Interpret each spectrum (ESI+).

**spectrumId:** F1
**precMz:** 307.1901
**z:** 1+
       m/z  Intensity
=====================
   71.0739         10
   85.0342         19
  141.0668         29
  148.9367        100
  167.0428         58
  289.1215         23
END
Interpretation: The ion is C18H27O4+. A better scan would help confirm this. Some main peaks are unassigned, so the spectrum may be mixed. Retention 45.0 min.

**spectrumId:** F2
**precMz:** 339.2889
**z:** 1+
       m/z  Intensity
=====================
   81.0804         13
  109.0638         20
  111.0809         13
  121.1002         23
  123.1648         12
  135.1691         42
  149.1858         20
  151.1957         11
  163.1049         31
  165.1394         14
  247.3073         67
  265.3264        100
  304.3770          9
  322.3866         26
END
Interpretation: The ion is C21H39O3+. A better scan would help confirm this. Some main peaks are unassigned, so the spectrum may be mixed. Retention 43.3 min.

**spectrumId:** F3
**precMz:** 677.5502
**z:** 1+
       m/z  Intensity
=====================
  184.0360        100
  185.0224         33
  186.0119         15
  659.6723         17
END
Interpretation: Reads as inorganic or metal-containing ion. A better scan would help confirm this. Retention 44.6 min.

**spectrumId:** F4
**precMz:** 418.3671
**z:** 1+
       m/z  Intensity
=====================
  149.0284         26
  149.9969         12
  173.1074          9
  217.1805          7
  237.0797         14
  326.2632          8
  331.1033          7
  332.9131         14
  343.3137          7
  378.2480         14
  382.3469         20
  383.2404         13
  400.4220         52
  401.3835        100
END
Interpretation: Ion formula probably C27H48NO2+. Retention 43.4 min.

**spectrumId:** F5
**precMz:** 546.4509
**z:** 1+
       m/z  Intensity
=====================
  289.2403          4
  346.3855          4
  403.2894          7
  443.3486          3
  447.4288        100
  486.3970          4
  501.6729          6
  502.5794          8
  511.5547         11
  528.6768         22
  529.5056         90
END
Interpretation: The ion is C34H60NO4+. A better scan would help confirm this. Retention 45.2 min.

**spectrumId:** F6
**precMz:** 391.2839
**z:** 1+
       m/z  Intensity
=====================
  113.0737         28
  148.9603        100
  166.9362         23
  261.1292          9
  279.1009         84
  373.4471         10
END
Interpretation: Ion formula probably C24H39O4+. A better scan would help confirm this. Some main peaks are unassigned, so the spectrum may be mixed. Retention 43.9 min.

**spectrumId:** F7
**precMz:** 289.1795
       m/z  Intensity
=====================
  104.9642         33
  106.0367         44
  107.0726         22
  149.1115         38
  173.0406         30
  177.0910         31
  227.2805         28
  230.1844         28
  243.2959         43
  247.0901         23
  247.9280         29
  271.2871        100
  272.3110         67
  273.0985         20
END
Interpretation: The ion is C18H25O3+. A better scan would help confirm this. Some main peaks are unassigned, so the spectrum may be mixed. Retention 45.1 min.

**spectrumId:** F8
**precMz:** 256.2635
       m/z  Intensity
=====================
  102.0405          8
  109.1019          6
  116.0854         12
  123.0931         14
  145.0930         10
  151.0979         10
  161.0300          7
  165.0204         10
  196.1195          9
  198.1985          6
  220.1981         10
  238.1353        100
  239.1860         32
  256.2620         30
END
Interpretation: Ion formula probably C16H34NO+. A better scan would help confirm this. Some main peaks are unassigned, so the spectrum may be mixed. Retention 43.3 min.

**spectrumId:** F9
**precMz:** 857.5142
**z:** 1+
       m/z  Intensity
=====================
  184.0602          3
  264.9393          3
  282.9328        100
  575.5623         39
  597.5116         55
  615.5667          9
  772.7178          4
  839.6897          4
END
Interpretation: Ion formula probably C43H79NaO13P+. A better scan would help confirm this. Some main peaks are unassigned, so the spectrum may be mixed. Retention 43.8 min.

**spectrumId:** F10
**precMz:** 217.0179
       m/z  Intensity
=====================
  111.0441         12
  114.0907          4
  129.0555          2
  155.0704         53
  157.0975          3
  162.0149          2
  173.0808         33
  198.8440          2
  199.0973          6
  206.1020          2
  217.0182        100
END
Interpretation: Small ions: 111.0441 C6H7O2+. No confident formula. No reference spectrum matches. Retention 43.6 min.

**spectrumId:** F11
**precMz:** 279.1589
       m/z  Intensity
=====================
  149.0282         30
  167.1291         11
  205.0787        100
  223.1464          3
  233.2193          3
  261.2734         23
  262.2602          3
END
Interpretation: The ion is C16H23O4+. A better scan would help confirm this. Some main peaks are unassigned, so the spectrum may be mixed. Retention 43.5 min.

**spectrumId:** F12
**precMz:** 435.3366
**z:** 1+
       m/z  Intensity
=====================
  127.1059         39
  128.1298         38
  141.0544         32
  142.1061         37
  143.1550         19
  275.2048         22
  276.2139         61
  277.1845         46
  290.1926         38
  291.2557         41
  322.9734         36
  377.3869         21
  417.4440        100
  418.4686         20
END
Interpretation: Small ions: 141.0544 C7H9O3+. No confident formula. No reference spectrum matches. Retention 43.4 min.

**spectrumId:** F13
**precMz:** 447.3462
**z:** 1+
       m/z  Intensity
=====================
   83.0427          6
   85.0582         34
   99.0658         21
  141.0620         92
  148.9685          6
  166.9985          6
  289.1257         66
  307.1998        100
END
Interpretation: Ion formula probably C28H47O4+. A better scan would help confirm this. Some main peaks are unassigned, so the spectrum may be mixed. Retention 44.7 min.

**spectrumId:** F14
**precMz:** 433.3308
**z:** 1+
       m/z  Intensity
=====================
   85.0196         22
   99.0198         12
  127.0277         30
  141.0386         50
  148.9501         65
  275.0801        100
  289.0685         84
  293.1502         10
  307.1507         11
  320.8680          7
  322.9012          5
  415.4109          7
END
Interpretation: Ion formula probably C27H45O4+. A better scan would help confirm this. Some main peaks are unassigned, so the spectrum may be mixed. Retention 45.1 min.

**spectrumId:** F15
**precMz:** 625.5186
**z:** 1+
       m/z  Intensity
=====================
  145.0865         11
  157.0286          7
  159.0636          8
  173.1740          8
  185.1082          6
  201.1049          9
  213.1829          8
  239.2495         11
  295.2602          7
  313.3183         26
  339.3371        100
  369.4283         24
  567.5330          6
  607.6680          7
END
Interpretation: The ion is C41H69O4+. A better scan would help confirm this. Some main peaks are unassigned, so the spectrum may be mixed. Retention 44.8 min.

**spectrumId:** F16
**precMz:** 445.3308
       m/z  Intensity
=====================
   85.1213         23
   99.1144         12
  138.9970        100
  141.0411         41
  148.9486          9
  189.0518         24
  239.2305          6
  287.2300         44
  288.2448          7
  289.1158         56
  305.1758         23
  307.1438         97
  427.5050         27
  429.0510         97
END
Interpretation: Ion formula probably C28H45O4+. A better scan would help confirm this. Some main peaks are unassigned, so the spectrum may be mixed. Retention 43.6 min.

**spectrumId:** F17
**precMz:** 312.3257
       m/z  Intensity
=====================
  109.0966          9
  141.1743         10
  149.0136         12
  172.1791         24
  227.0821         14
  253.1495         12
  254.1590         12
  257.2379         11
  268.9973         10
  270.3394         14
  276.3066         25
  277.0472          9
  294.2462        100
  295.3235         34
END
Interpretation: Ion formula probably C20H42NO+. Some main peaks are unassigned, so the spectrum may be mixed. Retention 43.2 min.

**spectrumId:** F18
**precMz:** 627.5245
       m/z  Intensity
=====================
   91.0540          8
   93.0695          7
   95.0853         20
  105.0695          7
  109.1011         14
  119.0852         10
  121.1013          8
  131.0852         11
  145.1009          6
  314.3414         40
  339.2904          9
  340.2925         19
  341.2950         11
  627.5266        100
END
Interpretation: Small ions: 145.1009 C11H13+, 131.0852 C10H11+, 121.1013 C9H13+, 119.0852 C9H11+, 109.1011 C8H13+, 105.0695 C8H9+, 95.0853 C7H11+, 93.0695 C7H9+, 91.0540 C7H7+. Often a marker: 91.0540 (benzyl or tropylium); isomers are possible. No confident formula. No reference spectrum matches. Retention 45.4 min.

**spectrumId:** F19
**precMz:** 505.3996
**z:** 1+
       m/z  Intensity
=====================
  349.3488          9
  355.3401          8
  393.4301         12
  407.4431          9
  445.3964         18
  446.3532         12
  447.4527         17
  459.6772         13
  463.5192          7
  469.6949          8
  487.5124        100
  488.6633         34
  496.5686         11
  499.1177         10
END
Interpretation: Ion formula probably C30H53N2O4+. A better scan would help confirm this. Some main peaks are unassigned, so the spectrum may be mixed. Retention 44.5 min.

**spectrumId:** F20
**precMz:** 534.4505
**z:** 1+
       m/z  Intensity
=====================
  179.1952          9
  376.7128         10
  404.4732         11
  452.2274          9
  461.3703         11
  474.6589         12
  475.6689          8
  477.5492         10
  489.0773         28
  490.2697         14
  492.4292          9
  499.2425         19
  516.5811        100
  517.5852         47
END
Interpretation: Ion formula probably C33H60NO4+. A better scan would help confirm this. Some main peaks are unassigned, so the spectrum may be mixed. Retention 45.3 min.

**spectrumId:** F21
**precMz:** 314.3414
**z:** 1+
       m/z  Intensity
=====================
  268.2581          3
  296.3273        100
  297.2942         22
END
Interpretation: Ion formula probably C20H44NO+. Retention 43.9 min.

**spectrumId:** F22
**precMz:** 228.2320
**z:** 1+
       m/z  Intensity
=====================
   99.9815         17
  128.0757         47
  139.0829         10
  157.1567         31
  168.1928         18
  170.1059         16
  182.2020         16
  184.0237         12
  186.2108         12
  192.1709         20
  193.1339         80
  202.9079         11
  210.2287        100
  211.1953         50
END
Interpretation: Ion formula probably C14H30NO+. A better scan would help confirm this. Some main peaks are unassigned, so the spectrum may be mixed. Retention 43.8 min.

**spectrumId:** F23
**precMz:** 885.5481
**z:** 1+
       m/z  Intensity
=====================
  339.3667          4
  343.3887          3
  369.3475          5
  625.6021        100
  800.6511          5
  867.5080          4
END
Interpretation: Ion formula probably C47H82O13P+. A better scan would help confirm this. Some main peaks are unassigned, so the spectrum may be mixed. Retention 45.1 min.

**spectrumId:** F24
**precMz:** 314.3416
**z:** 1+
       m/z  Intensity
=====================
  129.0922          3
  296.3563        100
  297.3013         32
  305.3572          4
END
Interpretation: Ion formula probably C20H44NO+. A better scan would help confirm this. Retention 45.1 min.

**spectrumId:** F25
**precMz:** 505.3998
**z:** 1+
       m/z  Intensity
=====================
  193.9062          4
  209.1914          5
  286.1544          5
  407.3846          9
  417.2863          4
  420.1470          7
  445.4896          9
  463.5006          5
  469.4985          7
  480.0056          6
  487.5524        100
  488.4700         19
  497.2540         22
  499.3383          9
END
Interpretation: Ion formula probably C30H53N2O4+. A better scan would help confirm this. Some main peaks are unassigned, so the spectrum may be mixed. Retention 43.5 min.

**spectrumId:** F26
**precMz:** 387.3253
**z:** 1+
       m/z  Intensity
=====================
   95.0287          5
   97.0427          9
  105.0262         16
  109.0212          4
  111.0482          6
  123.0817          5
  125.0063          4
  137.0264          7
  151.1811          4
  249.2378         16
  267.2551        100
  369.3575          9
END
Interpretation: The ion is C26H43O2+. A better scan would help confirm this. Some main peaks are unassigned, so the spectrum may be mixed. Retention 43.8 min.

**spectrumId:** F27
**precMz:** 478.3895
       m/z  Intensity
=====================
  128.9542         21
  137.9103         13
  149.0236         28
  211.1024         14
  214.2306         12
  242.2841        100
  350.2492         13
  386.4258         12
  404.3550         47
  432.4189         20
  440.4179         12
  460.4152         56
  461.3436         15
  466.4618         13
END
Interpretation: Ion formula probably C29H52NO4+. A better scan would help confirm this. Retention 43.7 min.

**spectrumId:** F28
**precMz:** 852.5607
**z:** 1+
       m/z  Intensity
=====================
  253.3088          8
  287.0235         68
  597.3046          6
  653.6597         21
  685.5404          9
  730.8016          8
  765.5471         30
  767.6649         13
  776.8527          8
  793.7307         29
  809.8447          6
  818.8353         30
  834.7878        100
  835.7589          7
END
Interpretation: Ion formula probably C43H83NO13P+. Another ion of the same compound would help confirm this. Some main peaks are unassigned, so the spectrum may be mixed. Retention 43.7 min.

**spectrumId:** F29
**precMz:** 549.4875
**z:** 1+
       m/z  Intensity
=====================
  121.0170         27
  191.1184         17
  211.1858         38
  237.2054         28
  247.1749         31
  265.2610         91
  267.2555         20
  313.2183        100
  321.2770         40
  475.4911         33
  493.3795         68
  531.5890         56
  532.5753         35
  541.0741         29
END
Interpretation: The ion is C35H65O4+. A better scan would help confirm this. Some main peaks are unassigned, so the spectrum may be mixed. Retention 44.3 min.

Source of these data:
Source: Homo sapiens
MS platform: LTQ Orbitrap Velos
Method: lipidomics, positive mode
Material: Calu-3 2B4 cells
Time: 0 hours
Treatment: MERS-CoV delta4b mutant infection
Project: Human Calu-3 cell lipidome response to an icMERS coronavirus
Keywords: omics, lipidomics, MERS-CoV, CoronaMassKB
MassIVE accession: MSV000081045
